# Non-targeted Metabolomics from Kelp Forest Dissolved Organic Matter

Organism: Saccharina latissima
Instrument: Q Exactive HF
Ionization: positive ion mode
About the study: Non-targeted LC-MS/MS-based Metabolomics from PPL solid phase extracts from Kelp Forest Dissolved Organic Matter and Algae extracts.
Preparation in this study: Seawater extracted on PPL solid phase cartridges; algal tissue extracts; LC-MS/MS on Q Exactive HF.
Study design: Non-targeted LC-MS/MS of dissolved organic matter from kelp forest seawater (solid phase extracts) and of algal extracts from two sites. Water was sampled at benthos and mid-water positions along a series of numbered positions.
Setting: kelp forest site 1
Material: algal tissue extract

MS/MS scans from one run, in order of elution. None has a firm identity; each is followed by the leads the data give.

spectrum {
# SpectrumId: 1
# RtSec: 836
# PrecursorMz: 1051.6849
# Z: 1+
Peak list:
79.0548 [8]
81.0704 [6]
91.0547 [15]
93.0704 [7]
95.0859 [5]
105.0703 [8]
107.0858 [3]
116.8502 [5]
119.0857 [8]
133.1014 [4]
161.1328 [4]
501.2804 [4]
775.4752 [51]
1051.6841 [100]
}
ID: Small ions: 161.1328 C12H17+, 133.1014 C10H13+, 119.0857 C9H11+, 107.0858 C8H11+, 105.0703 C8H9+, 95.0859 C7H11+, 93.0704 C7H9+, 91.0547 C7H7+, 81.0704 C6H9+, 79.0548 C6H7+.

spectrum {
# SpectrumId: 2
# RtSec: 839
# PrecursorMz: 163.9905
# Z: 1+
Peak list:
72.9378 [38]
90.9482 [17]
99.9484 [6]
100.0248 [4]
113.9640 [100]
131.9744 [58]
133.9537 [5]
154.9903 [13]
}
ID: Reads as inorganic or metal-containing ion. Estimated probability 0.80.

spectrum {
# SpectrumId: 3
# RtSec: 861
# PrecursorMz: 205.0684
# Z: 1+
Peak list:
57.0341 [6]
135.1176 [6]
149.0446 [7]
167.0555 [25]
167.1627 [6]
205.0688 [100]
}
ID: Formula candidates: C6H14NaO6+, score 0.24.

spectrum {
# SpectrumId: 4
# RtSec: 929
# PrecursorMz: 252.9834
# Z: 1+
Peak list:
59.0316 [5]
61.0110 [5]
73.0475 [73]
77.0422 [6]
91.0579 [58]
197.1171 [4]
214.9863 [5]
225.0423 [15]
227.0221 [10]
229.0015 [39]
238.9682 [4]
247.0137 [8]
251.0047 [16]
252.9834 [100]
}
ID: Reads as metal adduct ion. Estimated probability 0.91.
